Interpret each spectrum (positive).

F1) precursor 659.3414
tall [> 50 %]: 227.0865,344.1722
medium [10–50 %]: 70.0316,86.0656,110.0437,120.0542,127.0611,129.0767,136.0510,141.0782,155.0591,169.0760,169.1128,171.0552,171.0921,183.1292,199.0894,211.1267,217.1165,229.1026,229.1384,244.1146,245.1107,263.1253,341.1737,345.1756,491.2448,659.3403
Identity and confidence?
Tentative composition C32H47N6O9+. This spectrum alone may not be enough to confirm it. Elutes at 3.0 min.
Peak formulas, by exact mass: 659.3403 C32H47N6O9+ (precursor) | 344.1722 C17H22N5O3+ | 263.1253 C11H15N6O2+ | 245.1107 C8H15N5O4+• | 244.1146 C6H18N3O7+ | 229.1026 C6H17N2O7+ | 171.0921 C11H11N2+ | 171.0552 C10H7N2O+ | 169.0760 C11H9N2+ | 127.0611 C4H7N4O+
Candidates for C32H46N6O9 [M+H]+, with the chance of each: CC(N)C(=O)N1CCCC1C(=O)NC(Cc1ccccc1)C(=O)N1CCCC1C(=O)NC(CCC(=O)O)C(=O)NC(C(=O)O)C(C)C (in silico), p=13% | not listed, p=87%

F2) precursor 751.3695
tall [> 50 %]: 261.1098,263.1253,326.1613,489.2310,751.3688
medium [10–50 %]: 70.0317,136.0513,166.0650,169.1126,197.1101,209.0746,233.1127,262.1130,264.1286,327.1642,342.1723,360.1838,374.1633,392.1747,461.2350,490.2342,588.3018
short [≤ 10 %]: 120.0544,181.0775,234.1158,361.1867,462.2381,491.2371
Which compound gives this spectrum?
Tentative composition C38H51N6O10+. This spectrum alone may not be enough to confirm it. Elutes at 3.0 min.
Peak formulas, by exact mass: 751.3688 C38H51N6O10+ (precursor) | 588.3018 C29H42N5O8+ (loss of C9H9NO2) | 489.2310 C19H33N6O9+ | 461.2350 C18H33N6O8+ | 392.1747 C26H22N3O+ | 342.1723 C21H20N5+ | 263.1253 C11H15N6O2+ | 261.1098 C11H13N6O2+ | 233.1127 C9H17N2O5+ | 166.0650 C12H8N+
Candidates for C38H50N6O10 [M+H]+, with the chance of each: CC(C)C(NC(=O)C1CCCN1C(=O)C(N)Cc1ccc(O)cc1)C(=O)NC(CCC(=O)O)C(=O)N1CCCC1C(=O)NC(Cc1ccccc1)C(=O)O, p=49% | not listed, p=51%

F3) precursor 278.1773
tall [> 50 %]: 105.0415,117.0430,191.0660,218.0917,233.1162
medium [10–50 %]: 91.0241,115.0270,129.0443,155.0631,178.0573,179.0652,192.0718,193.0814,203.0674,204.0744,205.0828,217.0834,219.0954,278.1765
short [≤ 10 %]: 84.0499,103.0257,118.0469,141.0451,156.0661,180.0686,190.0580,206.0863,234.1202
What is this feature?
No annotation. Elutes at 3.9 min.

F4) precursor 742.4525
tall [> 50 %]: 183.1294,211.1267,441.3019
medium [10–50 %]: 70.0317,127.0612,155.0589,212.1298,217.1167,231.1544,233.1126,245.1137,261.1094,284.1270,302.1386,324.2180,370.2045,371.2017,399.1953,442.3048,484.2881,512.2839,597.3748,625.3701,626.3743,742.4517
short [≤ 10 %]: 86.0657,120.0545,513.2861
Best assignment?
Tentative composition C38H60N7O8+. This spectrum alone may not be enough to confirm it. Elutes at 3.5 min.
Peak formulas, by exact mass: 742.4517 C38H60N7O8+ (precursor) | 625.3701 C33H49N6O6+ (loss of C5H11NO2) | 597.3748 C32H49N6O5+ (loss of C6H11NO3) | 512.2839 C22H38N7O7+ | 399.1953 C27H27O3+ | 371.2017 C26H27O2+ | 233.1126 C9H17N2O5+ | 127.0612 C4H7N4O+
Candidates for C38H59N7O8 [M+H]+, with the chance of each: CCC(C)C(NC(=O)C(NC(=O)C1CCCN1C(=O)C(Cc1ccccc1)NC(=O)C1CCCN1C(=O)CN)C(C)CC)C(=O)NC(C(=O)O)C(C)C, p=11% | CCC(C)C(NC(=O)C1CCCN1C(=O)C(Cc1ccccc1)NC(=O)C1CCCN1C(=O)CN)C(=O)NC(CC(C)C)C(=O)NC(C(=O)O)C(C)C, p=6% | not listed, p=83%

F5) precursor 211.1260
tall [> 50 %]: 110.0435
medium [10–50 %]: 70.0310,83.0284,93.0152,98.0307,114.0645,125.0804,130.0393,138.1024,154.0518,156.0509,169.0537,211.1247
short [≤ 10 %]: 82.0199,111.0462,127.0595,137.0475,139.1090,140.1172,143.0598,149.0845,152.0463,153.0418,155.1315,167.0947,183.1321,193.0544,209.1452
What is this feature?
No confident match or formula. Elutes at 4.1 min.

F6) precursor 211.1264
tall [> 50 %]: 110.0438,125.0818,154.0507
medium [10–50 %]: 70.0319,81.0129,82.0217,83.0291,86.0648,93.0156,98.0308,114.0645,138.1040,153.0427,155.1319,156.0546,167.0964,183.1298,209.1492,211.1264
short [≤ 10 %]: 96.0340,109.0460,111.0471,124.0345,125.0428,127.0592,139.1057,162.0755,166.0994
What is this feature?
No annotation. Elutes at 4.0 min.

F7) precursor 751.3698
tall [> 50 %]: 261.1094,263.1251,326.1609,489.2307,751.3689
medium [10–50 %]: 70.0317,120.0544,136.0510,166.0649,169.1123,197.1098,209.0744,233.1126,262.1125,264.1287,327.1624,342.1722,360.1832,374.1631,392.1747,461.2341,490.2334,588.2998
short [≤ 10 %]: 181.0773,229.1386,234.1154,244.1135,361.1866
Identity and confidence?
Tentative composition C38H51N6O10+. This spectrum alone may not be enough to confirm it. Elutes at 3.1 min.
Peak formulas, by exact mass: 751.3689 C38H51N6O10+ (precursor) | 489.2307 C19H33N6O9+ | 392.1747 C26H22N3O+ | 342.1722 C21H20N5+ | 244.1135 C6H18N3O7+ | 233.1126 C9H17N2O5+ | 166.0649 C12H8N+
Candidates for C38H50N6O10 [M+H]+, with the chance of each: CC(C)C(NC(=O)C1CCCN1C(=O)C(N)Cc1ccc(O)cc1)C(=O)NC(CCC(=O)O)C(=O)N1CCCC1C(=O)NC(Cc1ccccc1)C(=O)O, p=42% | not listed, p=58%

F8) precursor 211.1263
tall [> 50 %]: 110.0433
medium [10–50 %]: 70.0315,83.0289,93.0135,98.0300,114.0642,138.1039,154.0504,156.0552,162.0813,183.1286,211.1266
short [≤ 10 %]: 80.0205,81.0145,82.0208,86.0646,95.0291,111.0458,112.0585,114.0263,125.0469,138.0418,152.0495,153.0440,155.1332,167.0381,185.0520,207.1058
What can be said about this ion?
Unassigned. Elutes at 3.7 min.

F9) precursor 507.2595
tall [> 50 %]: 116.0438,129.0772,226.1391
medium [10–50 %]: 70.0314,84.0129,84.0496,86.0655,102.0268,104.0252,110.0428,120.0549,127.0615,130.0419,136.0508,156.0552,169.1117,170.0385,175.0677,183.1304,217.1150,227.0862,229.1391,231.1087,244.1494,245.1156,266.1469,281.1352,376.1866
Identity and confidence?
Low-mass fragments fit 156.0552 C9H6N3+. Elutes at 3.7 min.

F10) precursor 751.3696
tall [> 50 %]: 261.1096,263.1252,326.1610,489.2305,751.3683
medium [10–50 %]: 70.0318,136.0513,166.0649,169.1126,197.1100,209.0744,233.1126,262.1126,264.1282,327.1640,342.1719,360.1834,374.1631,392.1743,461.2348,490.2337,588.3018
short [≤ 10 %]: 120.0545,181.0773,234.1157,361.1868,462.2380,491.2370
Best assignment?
Tentative composition C38H51N6O10+. This spectrum alone may not be enough to confirm it. Elutes at 3.1 min.
Peak formulas, by exact mass: 751.3683 C38H51N6O10+ (precursor) | 588.3018 C29H42N5O8+ (loss of C9H9NO2) | 489.2305 C19H33N6O9+ | 461.2348 C18H33N6O8+ | 342.1719 C21H20N5+ | 263.1252 C11H15N6O2+ | 261.1096 C11H13N6O2+ | 233.1126 C9H17N2O5+ | 166.0649 C12H8N+
Candidates for C38H50N6O10 [M+H]+, with the chance of each: CC(C)C(NC(=O)C1CCCN1C(=O)C(N)Cc1ccc(O)cc1)C(=O)NC(CCC(=O)O)C(=O)N1CCCC1C(=O)NC(Cc1ccccc1)C(=O)O, p=49% | not listed, p=51%

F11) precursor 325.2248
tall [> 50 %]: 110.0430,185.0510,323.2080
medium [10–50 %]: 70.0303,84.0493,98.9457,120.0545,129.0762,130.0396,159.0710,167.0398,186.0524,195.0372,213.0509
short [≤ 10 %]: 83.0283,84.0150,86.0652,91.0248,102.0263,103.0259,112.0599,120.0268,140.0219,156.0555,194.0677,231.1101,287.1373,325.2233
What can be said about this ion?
No confident match or formula. Elutes at 4.1 min.

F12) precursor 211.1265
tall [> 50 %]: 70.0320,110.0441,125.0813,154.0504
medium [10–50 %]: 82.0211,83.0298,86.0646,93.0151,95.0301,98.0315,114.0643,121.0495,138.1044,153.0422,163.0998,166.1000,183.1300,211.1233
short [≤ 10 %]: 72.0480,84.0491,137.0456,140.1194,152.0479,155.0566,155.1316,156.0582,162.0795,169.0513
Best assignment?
Unassigned. Elutes at 4.2 min.

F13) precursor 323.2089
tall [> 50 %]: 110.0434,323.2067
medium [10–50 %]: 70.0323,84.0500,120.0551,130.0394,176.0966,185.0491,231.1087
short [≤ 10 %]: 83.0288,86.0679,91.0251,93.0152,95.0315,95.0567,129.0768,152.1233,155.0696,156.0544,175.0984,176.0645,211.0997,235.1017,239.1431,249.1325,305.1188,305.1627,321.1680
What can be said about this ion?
Unknown. Elutes at 4.1 min.

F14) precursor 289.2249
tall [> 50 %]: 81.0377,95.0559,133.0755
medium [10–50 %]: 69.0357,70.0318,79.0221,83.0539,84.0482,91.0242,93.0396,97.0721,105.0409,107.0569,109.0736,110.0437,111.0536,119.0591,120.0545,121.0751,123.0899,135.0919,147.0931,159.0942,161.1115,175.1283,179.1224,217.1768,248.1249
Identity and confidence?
No annotation. Elutes at 3.9 min.

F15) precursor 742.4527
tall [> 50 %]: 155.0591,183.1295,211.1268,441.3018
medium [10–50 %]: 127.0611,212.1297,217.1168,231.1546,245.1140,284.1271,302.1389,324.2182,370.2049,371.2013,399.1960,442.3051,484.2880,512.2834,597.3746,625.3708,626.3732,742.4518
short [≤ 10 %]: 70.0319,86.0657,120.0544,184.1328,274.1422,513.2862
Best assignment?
Tentative composition C38H60N7O8+. This spectrum alone may not be enough to confirm it. Elutes at 3.5 min.
Peak formulas, by exact mass: 742.4518 C38H60N7O8+ (precursor) | 597.3746 C32H49N6O5+ (loss of C6H11NO3) | 512.2834 C22H38N7O7+ | 399.1960 C27H27O3+ | 371.2013 C26H27O2+ | 370.2049 C11H28N7O7+ | 284.1271 C17H18NO3+ | 127.0611 C4H7N4O+
Candidates for C38H59N7O8 [M+H]+, with the chance of each: CCC(C)C(NC(=O)C(NC(=O)C1CCCN1C(=O)C(Cc1ccccc1)NC(=O)C1CCCN1C(=O)CN)C(C)CC)C(=O)NC(C(=O)O)C(C)C, p=11% | CCC(C)C(NC(=O)C1CCCN1C(=O)C(Cc1ccccc1)NC(=O)C1CCCN1C(=O)CN)C(=O)NC(CC(C)C)C(=O)NC(C(=O)O)C(C)C, p=6% | not listed, p=83%

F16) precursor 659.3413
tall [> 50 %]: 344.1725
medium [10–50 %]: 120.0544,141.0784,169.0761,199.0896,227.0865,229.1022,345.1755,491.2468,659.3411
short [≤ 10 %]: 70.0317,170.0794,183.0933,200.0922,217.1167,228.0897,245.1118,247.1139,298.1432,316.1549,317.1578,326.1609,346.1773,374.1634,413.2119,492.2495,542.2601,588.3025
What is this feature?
Tentative composition C32H47N6O9+. This spectrum alone may not be enough to confirm it. Elutes at 3.0 min.
Peak formulas, by exact mass: 659.3411 C32H47N6O9+ (precursor) | 491.2468 C19H35N6O9+ (loss of C13H12) | 344.1725 C17H22N5O3+ | 298.1432 C18H20NO3+ | 247.1139 C7H15N6O4+ | 169.0761 C11H9N2+
Candidates for C32H46N6O9 [M+H]+, with the chance of each: CC(N)C(=O)N1CCCC1C(=O)NC(Cc1ccccc1)C(=O)N1CCCC1C(=O)NC(CCC(=O)O)C(=O)NC(C(=O)O)C(C)C (in silico), p=15% | not listed, p=85%

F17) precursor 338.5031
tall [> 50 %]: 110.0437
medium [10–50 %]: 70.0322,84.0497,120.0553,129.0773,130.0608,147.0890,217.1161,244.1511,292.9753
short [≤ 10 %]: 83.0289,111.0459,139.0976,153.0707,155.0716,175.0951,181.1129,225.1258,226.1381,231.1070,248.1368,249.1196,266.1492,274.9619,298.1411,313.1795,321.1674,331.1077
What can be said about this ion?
Unknown. Elutes at 4.2 min.

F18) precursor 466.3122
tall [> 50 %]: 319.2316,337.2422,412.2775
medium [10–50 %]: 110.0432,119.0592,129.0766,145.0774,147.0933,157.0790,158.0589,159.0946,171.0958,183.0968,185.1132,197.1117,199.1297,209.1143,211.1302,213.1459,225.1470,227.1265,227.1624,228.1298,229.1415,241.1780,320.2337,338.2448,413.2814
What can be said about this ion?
Unknown. Elutes at 3.8 min.

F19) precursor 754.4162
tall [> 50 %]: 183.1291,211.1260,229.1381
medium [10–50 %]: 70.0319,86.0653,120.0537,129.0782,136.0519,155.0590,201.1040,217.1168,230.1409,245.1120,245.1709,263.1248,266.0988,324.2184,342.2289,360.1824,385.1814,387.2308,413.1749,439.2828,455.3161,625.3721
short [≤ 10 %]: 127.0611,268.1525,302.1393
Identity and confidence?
Mass differences fit C5H7NO3 to 625.3721. Elutes at 3.6 min.

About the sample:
Organism: Paenibacillus
Instrument: impact HD
Time: 48 h
Material: bacterial culture extract
Medium: Nutrient Broth
Data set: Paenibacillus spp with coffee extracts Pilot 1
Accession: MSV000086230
